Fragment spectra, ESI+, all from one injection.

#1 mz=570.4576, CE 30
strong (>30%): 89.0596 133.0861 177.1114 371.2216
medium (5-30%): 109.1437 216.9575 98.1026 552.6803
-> Ion C29H64NO9+, likely [M+NH4]+ of C29H60O9; structure open. A better scan would help confirm this. Estimated probability 0.79. tR 557 s.
Chance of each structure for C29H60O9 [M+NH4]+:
CCCCCCCCCCCCCOCCOCCOCCOCCOCCOCCOCCOCCO: 0.23
CC(C)CCCCCCCCCCOCCOCCOCCOCCOCCOCCOCCOCCO: 0.03
something else: 0.74

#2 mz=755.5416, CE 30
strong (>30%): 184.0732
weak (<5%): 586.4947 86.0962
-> Tentatively CCCCCC=CCC=CCC=CCC=CCCCC(=O)OCC(COP(=O)(O)OCCN(C)C)OC(=O)CCCCCCCCCCCCCC or a related isomer (C42H76NO8P, [M+H]+). Likely class: Glycerophospholipids. The selected precursor is its M+1 isotope peak. Estimated probability 0.52. tR 558 s.

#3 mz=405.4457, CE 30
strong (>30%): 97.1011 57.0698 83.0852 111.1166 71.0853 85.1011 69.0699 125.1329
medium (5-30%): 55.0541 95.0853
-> Tentative composition C29H57+. A better scan would help confirm this. Estimated probability 0.86. tR 558 s.

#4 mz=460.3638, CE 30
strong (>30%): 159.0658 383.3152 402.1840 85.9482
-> Tentative composition C25H50NO6+. The spectrum may be mixed. tR 558 s.

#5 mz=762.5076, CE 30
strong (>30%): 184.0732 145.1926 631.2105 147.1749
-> Composition C43H73NO8P+; not identified further. A better scan would help confirm this. Some main peaks are unassigned, so the spectrum may be mixed. The spectrum may be mixed. tR 559 s.

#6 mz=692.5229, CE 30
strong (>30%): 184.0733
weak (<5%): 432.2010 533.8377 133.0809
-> Likely the lipid PC 29:0 (C37H74NO8P, [M+H]+). Estimated probability 0.72. tR 559 s.

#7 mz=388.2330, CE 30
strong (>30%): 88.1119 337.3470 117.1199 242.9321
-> Tentative composition C19H34NO7+. This ion alone may not settle the call. Some main peaks are unassigned, so the spectrum may be mixed. The spectrum may be mixed. tR 559 s.

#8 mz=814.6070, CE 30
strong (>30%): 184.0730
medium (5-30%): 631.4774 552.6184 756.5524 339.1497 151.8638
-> Tentative composition C44H85N3O8P+. This ion alone may not settle the call. Estimated probability 0.70. tR 559 s.

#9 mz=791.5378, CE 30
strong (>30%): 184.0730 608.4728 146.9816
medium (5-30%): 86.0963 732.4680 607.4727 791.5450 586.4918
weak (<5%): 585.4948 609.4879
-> Tentative composition C43H78NNaO8P+. The selected precursor is its M+1 isotope peak. Estimated probability 0.70. tR 560 s.

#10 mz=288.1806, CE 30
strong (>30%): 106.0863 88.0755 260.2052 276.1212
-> Fragment formulas: 106.0863 C4H12NO2+, 88.0755 C4H10NO+. Tentative composition C14H26NO5+. Estimated probability 0.86. The spectrum may be mixed. tR 560 s.

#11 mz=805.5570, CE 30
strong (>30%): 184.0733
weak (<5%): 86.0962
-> Likely the lipid PC 38:7 (C46H78NO8P, [M+H]+). The selected precursor is its M+1 isotope peak. Estimated probability 0.88. tR 560 s.

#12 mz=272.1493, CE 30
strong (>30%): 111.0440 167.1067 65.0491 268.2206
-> Tentative composition C13H22NO5+. A better scan would help confirm this. Estimated probability 0.89. tR 560 s.

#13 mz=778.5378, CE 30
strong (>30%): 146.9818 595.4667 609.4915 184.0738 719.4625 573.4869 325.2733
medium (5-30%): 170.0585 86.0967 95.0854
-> Likely the lipid PC 34:3 (C42H78NO8P, [M+Na]+). This ion alone may not settle the call. Estimated probability 0.85. tR 561 s.

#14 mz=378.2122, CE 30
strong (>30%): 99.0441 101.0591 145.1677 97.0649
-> Tentative composition C17H32NO8+. A better scan would help confirm this. Estimated probability 0.88. tR 561 s.

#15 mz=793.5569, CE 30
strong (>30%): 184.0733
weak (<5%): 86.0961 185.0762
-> Tentative composition C45H79NO8P+. tR 561 s.

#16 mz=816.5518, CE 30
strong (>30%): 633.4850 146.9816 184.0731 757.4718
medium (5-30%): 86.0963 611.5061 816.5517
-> Ion C45H80NNaO8P+, likely [M+Na]+ of C45H80NO8P; structure open. Likely class: Glycerophospholipids. Estimated probability 0.84. tR 561 s.

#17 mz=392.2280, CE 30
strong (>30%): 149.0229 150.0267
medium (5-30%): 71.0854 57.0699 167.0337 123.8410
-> Tentative composition C18H34NO8+. The call may need more than this one scan. Estimated probability 0.73. The spectrum may be mixed. tR 561 s.

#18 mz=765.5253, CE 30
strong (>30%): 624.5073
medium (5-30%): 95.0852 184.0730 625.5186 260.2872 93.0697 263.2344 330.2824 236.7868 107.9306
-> Composition C43H75NO8P+; not identified further. The selected precursor is its M+1 isotope peak. tR 562 s.

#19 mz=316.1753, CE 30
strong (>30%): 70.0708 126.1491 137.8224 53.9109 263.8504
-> Tentative composition C15H26NO6+. A better scan would help confirm this. Some main peaks are unassigned, so the spectrum may be mixed. The spectrum may be mixed. tR 562 s.

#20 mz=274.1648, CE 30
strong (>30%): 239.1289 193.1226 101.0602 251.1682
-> Tentative composition C13H24NO5+. A better scan would help confirm this. tR 563 s.

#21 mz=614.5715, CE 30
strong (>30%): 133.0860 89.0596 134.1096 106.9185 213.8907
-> Tentative composition C37H76NO5+. tR 563 s.

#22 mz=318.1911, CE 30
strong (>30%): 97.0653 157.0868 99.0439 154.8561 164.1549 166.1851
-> Tentative composition C15H28NO6+. A better scan would help confirm this. Estimated probability 0.86. tR 564 s.

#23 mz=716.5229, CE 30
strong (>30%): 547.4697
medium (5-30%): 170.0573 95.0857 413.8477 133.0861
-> Tentative composition C39H75NO8P+. Estimated probability 0.85. tR 564 s.

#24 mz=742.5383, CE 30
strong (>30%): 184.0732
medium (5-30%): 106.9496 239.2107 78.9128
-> Ion C41H77NO8P+, likely [M+H]+ of C41H76NO8P; structure open. Estimated probability 0.89. tR 564 s.

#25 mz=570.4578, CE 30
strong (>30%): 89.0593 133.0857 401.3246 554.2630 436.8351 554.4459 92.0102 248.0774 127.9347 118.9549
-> Composition C29H64NO9+; not identified further. A better scan would help confirm this. tR 565 s.

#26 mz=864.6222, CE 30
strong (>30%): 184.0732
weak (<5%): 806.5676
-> Tentative composition C48H87N3O8P+. This ion alone may not settle the call. Estimated probability 0.50. tR 565 s.

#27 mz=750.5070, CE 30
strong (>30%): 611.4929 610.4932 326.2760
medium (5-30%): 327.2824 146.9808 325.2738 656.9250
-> Tentative composition C42H73NO8P+. Likely class: Glycerophospholipids. Estimated probability 0.89. tR 565 s.

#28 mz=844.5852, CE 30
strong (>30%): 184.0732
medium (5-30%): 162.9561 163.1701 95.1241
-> Tentative composition C49H83NO8P+. The spectrum may be mixed. tR 566 s.

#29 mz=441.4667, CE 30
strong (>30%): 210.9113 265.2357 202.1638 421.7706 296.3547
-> Tentative composition C29H61O2+. A better scan would help confirm this. Some main peaks are unassigned, so the spectrum may be mixed. tR 566 s.

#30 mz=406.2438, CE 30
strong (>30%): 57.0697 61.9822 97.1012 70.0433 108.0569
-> Tentative composition C19H36NO8+. A better scan would help confirm this. Estimated probability 0.75. The spectrum may be mixed. tR 566 s.

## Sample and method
Species: Caenorhabditis elegans
MS platform: Thermo Orbitrap ID-X Tribrid
Material: whole worms (day 1 adults)
Time: day 1 adult
Method: positive mode lipidomics, C18
Medium: NGM plates with OP50, 51 mM NaCl
Genotype: wild type
This injection: sample source: C.Elegans tissue
Study: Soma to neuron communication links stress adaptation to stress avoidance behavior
